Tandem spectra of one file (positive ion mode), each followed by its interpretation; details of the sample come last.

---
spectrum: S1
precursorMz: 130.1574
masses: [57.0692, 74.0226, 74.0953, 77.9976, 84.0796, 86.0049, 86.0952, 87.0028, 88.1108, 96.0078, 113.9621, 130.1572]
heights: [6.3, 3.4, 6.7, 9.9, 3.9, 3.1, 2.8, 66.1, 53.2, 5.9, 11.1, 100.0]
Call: Losses from the precursor: C3H6 to 88.1108, C4H8 to 74.0953. Fragments with one fitting formula: 57.0692 C4H9+. No formula scored well. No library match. RT 7.9 min.

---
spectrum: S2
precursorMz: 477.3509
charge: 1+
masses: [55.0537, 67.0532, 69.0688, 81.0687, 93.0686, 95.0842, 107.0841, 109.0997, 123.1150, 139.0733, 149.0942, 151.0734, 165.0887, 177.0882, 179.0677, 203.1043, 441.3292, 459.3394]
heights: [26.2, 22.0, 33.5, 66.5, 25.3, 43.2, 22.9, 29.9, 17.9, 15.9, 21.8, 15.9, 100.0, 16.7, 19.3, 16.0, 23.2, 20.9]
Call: Losses from the precursor: H2O to 459.3394, 2 H2O to 441.3292. Fragments with one fitting formula: 55.0537 C4H7+. No formula scored well. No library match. RT 7.8 min.

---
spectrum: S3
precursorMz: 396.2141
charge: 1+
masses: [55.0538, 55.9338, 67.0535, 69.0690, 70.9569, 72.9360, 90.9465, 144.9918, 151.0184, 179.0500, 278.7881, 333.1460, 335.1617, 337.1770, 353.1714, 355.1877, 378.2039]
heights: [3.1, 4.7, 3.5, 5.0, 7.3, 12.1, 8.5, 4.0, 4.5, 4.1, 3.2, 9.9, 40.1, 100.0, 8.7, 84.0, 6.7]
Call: Tentative formulas, best first: C17H35NO7P+, score 0.76. The first would be C17H34NO7P as [M+H]+. Assuming C17H35NO7P+: peaks explained: 378.2039 C17H33NO6P+, 355.1877 C15H32O7P+, 353.1714 C15H30O7P+, 337.1770 C15H30O6P+, 335.1617 C15H28O6P+, 333.1460 C15H26O6P+, 69.0690 C5H9+. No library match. RT 7.8 min.

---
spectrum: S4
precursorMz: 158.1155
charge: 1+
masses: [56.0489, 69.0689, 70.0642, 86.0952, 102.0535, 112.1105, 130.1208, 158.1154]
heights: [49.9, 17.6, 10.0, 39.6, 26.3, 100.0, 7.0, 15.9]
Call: Losses from the precursor: CH2O2 to 112.1105, C4H8 to 102.0535. Fragments with one fitting formula: 56.0489 C3H6N+. No formula scored well. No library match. RT 8.0 min.

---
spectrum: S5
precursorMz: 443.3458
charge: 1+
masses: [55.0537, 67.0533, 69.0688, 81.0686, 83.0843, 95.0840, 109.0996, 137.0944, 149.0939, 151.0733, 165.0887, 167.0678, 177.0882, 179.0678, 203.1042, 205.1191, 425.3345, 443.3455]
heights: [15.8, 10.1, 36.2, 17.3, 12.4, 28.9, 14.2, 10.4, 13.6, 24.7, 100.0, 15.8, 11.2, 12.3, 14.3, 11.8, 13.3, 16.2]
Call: Losses from the precursor: H2O to 425.3345. Fragments with one fitting formula: 55.0537 C4H7+. No formula scored well. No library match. RT 7.8 min.

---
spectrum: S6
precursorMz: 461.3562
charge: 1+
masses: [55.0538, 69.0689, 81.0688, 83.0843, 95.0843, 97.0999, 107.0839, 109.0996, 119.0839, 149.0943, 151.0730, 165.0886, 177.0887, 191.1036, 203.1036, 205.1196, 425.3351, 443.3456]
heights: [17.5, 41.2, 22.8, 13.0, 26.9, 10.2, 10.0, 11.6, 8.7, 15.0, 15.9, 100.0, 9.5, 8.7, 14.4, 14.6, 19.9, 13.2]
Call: Losses from the precursor: H2O to 443.3456, 2 H2O to 425.3351. Fragments with one fitting formula: 55.0538 C4H7+. No formula scored well. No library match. RT 7.8 min.

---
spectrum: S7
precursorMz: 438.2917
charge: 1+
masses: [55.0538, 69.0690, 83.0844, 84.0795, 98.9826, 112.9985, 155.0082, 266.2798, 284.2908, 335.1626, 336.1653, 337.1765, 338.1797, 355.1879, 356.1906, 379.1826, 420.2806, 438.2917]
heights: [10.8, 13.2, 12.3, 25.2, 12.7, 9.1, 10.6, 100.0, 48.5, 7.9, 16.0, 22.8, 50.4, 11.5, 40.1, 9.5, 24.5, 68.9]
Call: Losses from the precursor: H2O to 420.2806. Fragments with one fitting formula: 55.0538 C4H7+. No formula scored well. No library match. RT 7.8 min.

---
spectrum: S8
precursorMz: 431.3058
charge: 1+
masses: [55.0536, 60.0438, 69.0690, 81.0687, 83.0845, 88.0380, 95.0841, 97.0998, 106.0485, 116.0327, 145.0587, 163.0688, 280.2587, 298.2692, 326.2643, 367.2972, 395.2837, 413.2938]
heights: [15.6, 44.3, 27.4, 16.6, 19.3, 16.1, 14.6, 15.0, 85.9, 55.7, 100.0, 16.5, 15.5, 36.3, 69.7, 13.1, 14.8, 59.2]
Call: Losses from the precursor: H2O to 413.2938, 2 H2O to 395.2837. Fragments with one fitting formula: 60.0438 C2H6NO+, 55.0536 C4H7+. No formula scored well. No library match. RT 8.0 min.

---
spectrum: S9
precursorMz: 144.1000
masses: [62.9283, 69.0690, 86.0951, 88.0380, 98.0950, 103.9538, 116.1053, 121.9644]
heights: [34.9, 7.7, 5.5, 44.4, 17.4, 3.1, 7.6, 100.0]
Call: Losses from the precursor: CH2O2 to 98.0950, C4H8 to 88.0380. No formula scored well. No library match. RT 7.9 min.

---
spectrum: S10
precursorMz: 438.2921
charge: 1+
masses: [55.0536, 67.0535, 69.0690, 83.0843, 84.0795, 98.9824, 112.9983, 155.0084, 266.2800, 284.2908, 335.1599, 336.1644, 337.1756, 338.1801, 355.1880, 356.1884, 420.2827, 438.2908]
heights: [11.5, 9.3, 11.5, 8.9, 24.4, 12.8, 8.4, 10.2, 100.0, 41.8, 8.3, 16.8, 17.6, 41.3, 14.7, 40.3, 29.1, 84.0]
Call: Fragments with one fitting formula: 67.0535 C5H7+, 55.0536 C4H7+. No formula scored well. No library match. RT 7.9 min.

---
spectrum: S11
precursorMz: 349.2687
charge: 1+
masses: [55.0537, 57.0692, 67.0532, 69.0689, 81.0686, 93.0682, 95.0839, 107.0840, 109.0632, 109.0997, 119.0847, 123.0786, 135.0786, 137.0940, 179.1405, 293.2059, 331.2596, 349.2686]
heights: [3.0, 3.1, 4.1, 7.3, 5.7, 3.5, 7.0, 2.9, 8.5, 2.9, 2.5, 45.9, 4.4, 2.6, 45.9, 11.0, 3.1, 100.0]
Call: Losses from the precursor: C4H8 to 293.2059. Fragments with one fitting formula: 57.0692 C4H9+, 55.0537 C4H7+. No formula scored well. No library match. RT 7.8 min.

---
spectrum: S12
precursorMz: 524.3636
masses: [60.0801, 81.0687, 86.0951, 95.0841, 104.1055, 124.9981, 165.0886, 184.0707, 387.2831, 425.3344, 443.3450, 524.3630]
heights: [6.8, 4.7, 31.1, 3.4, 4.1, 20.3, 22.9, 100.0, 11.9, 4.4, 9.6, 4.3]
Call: Ion formula probably C26H53NO7P+. What was isolated is the M+2 isotope of that ion. RT 8.0 min.

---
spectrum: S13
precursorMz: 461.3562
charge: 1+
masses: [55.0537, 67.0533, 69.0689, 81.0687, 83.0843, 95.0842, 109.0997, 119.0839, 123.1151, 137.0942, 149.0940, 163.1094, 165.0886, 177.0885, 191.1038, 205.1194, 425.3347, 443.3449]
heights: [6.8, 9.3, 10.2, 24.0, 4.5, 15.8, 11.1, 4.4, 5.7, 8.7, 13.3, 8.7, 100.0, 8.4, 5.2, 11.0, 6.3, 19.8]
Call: Losses from the precursor: H2O to 443.3449. Fragments with one fitting formula: 55.0537 C4H7+. No formula scored well. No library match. RT 7.9 min.

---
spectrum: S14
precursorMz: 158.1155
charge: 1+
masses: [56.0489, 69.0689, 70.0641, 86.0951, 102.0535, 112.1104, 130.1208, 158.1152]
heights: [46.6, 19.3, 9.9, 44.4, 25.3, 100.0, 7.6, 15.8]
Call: Losses from the precursor: CH2O2 to 112.1104, C4H8 to 102.0535. Fragments with one fitting formula: 56.0489 C3H6N+. No formula scored well. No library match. RT 7.8 min.

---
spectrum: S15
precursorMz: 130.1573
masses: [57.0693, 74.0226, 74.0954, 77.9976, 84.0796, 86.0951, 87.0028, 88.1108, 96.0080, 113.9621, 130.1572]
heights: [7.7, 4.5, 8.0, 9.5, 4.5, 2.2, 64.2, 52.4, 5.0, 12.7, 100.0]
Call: Losses from the precursor: C3H6 to 88.1108, C4H8 to 74.0954. Fragments with one fitting formula: 57.0693 C4H9+. No formula scored well. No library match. RT 7.8 min.

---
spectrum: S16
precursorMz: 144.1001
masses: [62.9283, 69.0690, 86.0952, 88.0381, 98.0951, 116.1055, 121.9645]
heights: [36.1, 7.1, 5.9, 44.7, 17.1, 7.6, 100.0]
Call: Losses from the precursor: CH2O2 to 98.0951, C4H8 to 88.0381. No formula scored well. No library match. RT 8.0 min.

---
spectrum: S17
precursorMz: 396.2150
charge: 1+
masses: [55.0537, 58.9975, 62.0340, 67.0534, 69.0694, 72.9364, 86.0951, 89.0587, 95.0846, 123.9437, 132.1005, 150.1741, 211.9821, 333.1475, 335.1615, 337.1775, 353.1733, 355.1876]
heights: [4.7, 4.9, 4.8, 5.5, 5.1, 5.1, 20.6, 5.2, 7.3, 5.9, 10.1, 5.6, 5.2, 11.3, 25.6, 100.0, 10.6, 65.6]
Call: Fragments with one fitting formula: 69.0694 C5H9+. Tentative formulas, best first: C17H35NO7P+, score 0.41. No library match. RT 8.0 min.

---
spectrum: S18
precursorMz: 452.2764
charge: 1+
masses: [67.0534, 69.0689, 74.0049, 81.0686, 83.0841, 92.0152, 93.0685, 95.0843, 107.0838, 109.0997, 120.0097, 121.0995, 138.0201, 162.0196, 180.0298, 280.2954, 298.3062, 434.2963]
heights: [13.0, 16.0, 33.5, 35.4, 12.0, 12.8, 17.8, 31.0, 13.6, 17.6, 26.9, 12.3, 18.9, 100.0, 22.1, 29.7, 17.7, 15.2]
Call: Composition C21H43NO7P+; not identified further. This scan alone may not settle the call. RT 7.8 min.

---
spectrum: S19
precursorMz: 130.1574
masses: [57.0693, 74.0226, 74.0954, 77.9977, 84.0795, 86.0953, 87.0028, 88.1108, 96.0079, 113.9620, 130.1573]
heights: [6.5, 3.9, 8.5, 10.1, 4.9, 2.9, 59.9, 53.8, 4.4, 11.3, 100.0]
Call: Losses from the precursor: C3H6 to 88.1108, C4H8 to 74.0954. Fragments with one fitting formula: 57.0693 C4H9+. No formula scored well. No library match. RT 7.9 min.

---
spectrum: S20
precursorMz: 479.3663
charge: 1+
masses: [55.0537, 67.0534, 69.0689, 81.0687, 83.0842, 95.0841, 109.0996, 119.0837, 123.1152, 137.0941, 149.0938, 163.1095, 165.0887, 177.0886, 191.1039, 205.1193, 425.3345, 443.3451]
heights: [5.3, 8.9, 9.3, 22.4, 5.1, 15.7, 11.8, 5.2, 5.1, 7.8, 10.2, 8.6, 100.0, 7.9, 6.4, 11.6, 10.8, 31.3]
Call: Losses from the precursor: 2 H2O to 443.3451, 3 H2O to 425.3345. Fragments with one fitting formula: 55.0537 C4H7+. No formula scored well. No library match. RT 7.9 min.

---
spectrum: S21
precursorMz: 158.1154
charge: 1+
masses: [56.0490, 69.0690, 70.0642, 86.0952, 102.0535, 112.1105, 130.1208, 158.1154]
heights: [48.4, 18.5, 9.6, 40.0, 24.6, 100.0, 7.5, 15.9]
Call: Losses from the precursor: CH2O2 to 112.1105, C4H8 to 102.0535. Fragments with one fitting formula: 56.0490 C3H6N+. No formula scored well. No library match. RT 7.9 min.

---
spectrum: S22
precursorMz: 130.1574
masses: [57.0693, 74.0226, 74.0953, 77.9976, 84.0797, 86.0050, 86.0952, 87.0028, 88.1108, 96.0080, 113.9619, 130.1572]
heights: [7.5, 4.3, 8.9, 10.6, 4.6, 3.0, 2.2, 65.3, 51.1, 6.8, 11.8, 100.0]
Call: Losses from the precursor: C3H6 to 88.1108, C4H8 to 74.0953. Fragments with one fitting formula: 57.0693 C4H9+. No formula scored well. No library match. RT 8.0 min.

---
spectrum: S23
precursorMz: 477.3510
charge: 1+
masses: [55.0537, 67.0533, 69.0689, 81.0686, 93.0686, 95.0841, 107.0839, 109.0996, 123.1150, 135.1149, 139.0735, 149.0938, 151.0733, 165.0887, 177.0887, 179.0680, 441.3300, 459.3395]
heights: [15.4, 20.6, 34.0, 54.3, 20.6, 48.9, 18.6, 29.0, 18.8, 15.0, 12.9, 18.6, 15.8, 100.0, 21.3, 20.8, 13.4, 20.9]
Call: Losses from the precursor: H2O to 459.3395, 2 H2O to 441.3300. Fragments with one fitting formula: 55.0537 C4H7+. No formula scored well. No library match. RT 7.8 min.

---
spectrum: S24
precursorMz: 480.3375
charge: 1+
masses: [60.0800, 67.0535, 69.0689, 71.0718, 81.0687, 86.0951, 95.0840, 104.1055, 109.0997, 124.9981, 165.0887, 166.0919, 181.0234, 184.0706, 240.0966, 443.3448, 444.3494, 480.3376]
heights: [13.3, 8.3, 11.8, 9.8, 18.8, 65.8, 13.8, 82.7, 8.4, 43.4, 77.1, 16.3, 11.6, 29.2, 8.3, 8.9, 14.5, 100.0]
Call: Fragments with one fitting formula: 67.0535 C5H7+, 60.0800 C3H10N+. No formula scored well. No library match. RT 7.9 min.

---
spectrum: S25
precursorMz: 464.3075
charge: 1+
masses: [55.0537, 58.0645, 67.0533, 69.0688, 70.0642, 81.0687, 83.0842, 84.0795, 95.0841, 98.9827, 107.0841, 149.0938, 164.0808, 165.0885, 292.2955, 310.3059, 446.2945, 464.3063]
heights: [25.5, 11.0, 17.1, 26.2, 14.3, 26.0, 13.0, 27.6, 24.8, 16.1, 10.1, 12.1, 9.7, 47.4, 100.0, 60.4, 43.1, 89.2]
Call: Fragments with one fitting formula: 58.0645 C3H8N+, 55.0537 C4H7+. No formula scored well. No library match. RT 7.9 min.

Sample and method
Organism: Mus musculus
Instrument: Q Exactive
Study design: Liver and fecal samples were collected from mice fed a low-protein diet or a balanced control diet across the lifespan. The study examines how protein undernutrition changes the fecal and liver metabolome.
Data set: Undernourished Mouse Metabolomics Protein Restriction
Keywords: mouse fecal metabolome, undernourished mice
